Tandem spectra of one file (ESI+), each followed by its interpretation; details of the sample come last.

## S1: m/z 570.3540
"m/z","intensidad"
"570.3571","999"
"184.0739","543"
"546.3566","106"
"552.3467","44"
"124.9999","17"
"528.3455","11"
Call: C30H53NO7P+; most likely C30H52NO7P as [M+H]+. No structure assigned. Class: Glycerophospholipids. Confidence 0.82. RT 1.5 min.
Peak formulas, by exact mass: 184.0739 = C5H15NO4P+ | 552.3467 = C30H51NO6P+ (H2O lost) | 570.3571 = C30H53NO7P+ (precursor)

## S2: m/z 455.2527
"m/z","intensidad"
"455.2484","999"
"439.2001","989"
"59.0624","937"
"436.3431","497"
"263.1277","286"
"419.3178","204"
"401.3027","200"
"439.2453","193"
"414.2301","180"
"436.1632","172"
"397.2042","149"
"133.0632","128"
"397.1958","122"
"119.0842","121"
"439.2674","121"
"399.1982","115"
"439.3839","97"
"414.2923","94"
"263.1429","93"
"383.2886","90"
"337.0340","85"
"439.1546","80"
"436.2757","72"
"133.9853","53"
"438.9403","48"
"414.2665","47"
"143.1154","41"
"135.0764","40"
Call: Ion formula probably C26H35N2O5+. Another ion of the same compound would help confirm this. RT 1.0 min.

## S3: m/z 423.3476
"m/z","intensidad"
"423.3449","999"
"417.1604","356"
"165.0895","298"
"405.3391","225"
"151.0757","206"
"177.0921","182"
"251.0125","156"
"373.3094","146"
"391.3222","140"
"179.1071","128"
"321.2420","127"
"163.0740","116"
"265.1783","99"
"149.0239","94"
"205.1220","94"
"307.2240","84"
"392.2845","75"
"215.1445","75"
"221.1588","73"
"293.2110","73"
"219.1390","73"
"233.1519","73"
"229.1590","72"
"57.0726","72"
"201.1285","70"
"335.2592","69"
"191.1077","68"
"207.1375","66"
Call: Ion formula probably C26H47O4+. Confidence 0.69. RT 5.0 min.
Peak formulas, by exact mass: 151.0757 = C9H11O2+ | 177.0921 = C11H13O2+ | 179.1071 = C11H15O2+ | 191.1077 = C12H15O2+ | 201.1285 = C14H17O+ | 205.1220 = C13H17O2+ | 207.1375 = C13H19O2+ | 215.1445 = C15H19O+ | 219.1390 = C14H19O2+ | 229.1590 = C16H21O+ | 265.1783 = C16H25O3+ | 293.2110 = C18H29O3+ | 321.2420 = C20H33O3+ | 335.2592 = C21H35O3+ (C5H12O lost) | 373.3094 = C25H41O2+ (CH6O2 lost) | 391.3222 = C25H43O3+ (CH4O lost) | 405.3391 = C26H45O3+ (H2O lost) | 423.3449 = C26H47O4+ (precursor)

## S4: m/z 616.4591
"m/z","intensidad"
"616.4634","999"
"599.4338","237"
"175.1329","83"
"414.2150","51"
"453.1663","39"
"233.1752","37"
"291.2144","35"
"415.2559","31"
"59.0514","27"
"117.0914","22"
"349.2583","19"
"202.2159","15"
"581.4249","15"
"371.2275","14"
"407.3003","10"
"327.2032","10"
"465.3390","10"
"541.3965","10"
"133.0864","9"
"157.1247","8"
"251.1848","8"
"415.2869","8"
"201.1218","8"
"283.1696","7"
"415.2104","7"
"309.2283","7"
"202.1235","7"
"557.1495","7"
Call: Tentatively PPG (10), CC(O)COC(C)COC(C)COC(C)COC(C)COC(C)COC(C)COC(C)COC(C)COC(C)CO (C30H62O11, [M+NH4]+). Class: Organooxygen compounds. Confidence 0.63. RT 0.6 min.
Peak formulas, by exact mass: 117.0914 = C6H13O2+ | 175.1329 = C9H19O3+ | 202.2159 = C12H28NO+ | 233.1752 = C12H25O4+ | 327.2032 = C14H31O8+ | 371.2275 = C16H35O9+ | 415.2559 = C18H39O10+ | 541.3965 = C27H57O10+ (C3H9NO lost) | 581.4249 = C30H61O10+ (H2O + NH3 lost) | 599.4338 = C30H63O11+ (NH3 lost) | 616.4634 = C30H66NO11+ (precursor)
Candidates for C30H62O11 [M+NH4]+, with the chance of each: PPG (10), CC(O)COC(C)COC(C)COC(C)COC(C)COC(C)COC(C)COC(C)COC(C)COC(C)CO 0.63 | CC(O)COC(C)COC(C)COC(C)COC(C)COCC(C)OCC(C)OCC(C)OCC(C)OCC(C)O 0.11 | none of these 0.26

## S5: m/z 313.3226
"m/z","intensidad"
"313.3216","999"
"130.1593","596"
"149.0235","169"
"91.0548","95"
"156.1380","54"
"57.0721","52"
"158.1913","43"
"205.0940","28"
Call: Ranked ion formulas (unconfirmed): C19H41N2O+ 0.50. The first would be C19H40N2O as [M+H]+. Under C19H41N2O+: peaks explained: 158.1913 C10H24N+, 156.1380 C9H18NO+, 130.1593 C8H20N+, 91.0548 C7H7+. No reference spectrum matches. RT 3.0 min.

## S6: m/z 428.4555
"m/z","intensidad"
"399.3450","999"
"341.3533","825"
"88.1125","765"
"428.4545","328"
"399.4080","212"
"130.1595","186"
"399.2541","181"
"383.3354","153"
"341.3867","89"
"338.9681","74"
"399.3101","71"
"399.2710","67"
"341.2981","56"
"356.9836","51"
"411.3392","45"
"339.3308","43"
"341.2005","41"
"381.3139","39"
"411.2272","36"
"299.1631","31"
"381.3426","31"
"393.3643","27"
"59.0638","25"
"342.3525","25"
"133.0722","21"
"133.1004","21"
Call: Small ions: 130.1595 C8H20N+, 88.1125 C5H14N+. No formula scored well. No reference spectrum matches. RT 4.0 min.

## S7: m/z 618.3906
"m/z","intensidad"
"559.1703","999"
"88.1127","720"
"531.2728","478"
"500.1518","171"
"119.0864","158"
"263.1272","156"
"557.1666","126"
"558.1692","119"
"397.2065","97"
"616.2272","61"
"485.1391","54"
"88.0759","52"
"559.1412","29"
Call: Small ions: 119.0864 C9H11+, 88.1127 C5H14N+, 88.0759 C4H10NO+. No formula scored well. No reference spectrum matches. RT 2.7 min.

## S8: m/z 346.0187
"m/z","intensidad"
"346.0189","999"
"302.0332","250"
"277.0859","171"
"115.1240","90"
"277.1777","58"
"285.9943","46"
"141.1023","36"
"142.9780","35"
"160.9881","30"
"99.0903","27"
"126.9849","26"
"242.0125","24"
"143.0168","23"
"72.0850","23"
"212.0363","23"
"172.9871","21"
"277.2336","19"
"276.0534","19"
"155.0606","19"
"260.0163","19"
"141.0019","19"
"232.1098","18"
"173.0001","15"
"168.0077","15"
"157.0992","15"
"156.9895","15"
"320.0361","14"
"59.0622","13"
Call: Small ions: 115.1240 C6H15N2+, 99.0903 C5H11N2+. No formula scored well. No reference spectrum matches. RT 0.5 min.

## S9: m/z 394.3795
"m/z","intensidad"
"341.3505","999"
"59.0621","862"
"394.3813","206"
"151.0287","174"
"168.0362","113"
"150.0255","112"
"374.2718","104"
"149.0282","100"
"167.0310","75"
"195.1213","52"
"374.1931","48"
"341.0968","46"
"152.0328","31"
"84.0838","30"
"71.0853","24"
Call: Small ions: 59.0621 C2H7N2+. Ranked ion formulas (unconfirmed): C24H48N3O+ 0.32. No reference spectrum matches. RT 3.9 min.

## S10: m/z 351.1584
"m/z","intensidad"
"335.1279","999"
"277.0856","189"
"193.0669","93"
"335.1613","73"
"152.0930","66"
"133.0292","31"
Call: No formula scored well. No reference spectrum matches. RT 1.1 min.

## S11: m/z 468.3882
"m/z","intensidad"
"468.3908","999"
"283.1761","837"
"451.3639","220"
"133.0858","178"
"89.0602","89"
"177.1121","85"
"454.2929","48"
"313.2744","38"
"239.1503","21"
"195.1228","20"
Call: C24H54NO7+; most likely C24H50O7 as [M+NH4]+. No structure assigned. Class: Organooxygen compounds. A better scan would help confirm this. Confidence 0.91. RT 1.7 min.
Peak formulas, by exact mass: 283.1761 = C12H27O7+ | 451.3639 = C24H51O7+ (NH3 lost) | 468.3908 = C24H54NO7+ (precursor)
Candidates for C24H50O7 [M+NH4]+, with the chance of each: Hexaethylene glycol monododecyl ether, CCCCCCCCCCCCOCCOCCOCCOCCOCCOCCO 0.41 | CCCCCCCCCCC(C)OCCOCCOCCOCCOCCOCCO (in silico) 0.04 | CCCCCCCC(CCCC)OCCOCCOCCOCCOCCOCCO 0.03 | none of these 0.52

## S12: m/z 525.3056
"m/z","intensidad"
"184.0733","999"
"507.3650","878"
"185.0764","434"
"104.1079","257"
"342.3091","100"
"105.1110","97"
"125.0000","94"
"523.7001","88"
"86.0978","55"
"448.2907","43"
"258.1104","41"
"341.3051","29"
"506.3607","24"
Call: Small ions: 104.1079 C5H14NO+, 86.0978 C5H12N+. Possible markers: 104.1079 (choline). No formula scored well. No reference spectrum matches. RT 2.4 min.

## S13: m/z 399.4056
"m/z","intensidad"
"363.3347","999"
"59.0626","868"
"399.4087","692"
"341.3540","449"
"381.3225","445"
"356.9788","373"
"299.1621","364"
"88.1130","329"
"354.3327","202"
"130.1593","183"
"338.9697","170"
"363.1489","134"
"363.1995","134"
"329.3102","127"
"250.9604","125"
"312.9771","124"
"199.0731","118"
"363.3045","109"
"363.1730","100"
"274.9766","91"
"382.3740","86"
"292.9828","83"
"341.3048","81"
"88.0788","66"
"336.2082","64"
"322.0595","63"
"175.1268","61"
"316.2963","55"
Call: Small ions: 130.1593 C8H20N+, 88.1130 C5H14N+. No formula scored well. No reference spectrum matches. RT 4.0 min.

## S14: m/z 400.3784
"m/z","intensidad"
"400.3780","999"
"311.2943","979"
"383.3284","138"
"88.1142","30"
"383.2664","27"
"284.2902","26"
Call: Ion formula probably C24H50NO3+. A better scan would help confirm this. Confidence 0.89. RT 3.1 min.
Peak formulas, by exact mass: 311.2943 = C20H39O2+ (C4H11NO lost) | 400.3780 = C24H50NO3+ (precursor)

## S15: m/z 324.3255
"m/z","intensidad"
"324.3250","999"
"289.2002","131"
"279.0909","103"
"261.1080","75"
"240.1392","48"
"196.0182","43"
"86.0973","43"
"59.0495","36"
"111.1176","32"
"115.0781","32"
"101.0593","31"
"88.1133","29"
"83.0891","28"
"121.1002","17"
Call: Small ions: 111.1176 C8H15+, 88.1133 C5H14N+, 86.0973 C5H12N+, 59.0495 C3H7O+. Possible markers: 86.0973 (leucine or isoleucine immonium). No formula scored well. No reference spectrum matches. RT 4.0 min.

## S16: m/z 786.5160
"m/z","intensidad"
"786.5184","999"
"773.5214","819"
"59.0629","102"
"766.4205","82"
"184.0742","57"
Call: Ion formula probably C46H68N5O6+. Another ion of the same compound would help confirm this. RT 4.3 min.

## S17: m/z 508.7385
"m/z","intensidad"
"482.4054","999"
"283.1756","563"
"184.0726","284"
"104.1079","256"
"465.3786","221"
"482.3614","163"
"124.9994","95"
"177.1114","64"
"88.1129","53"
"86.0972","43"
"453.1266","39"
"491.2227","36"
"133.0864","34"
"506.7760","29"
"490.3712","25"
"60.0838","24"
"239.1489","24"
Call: Small ions: 104.1079 C5H14NO+, 88.1129 C5H14N+. Possible markers: 104.1079 (choline). No formula scored well. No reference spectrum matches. RT 2.1 min.

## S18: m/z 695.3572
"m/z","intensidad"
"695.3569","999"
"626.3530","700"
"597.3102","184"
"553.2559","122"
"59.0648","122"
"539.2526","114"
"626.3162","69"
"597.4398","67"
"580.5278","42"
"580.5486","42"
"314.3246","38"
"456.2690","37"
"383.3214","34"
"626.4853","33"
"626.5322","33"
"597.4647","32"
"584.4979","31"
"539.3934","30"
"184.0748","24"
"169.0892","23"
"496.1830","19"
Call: Ion formula probably C35H57N2O8P2+. Another ion of the same compound would help confirm this. Confidence 0.69. RT 3.0 min.
Peak formulas, by exact mass: 553.2559 = C27H43N2O6P2+ | 695.3569 = C35H57N2O8P2+ (precursor)

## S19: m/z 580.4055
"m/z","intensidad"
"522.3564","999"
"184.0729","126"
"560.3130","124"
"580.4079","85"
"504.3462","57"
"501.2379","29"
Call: Ion formula probably C27H59NNaO10+. Another ion of the same compound would help confirm this. RT 1.8 min.

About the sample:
Species: Mus musculus
Material: plasma
Treatment: maternal Mediterranean high-fat diet, no BPA
Time: 10 months
Title: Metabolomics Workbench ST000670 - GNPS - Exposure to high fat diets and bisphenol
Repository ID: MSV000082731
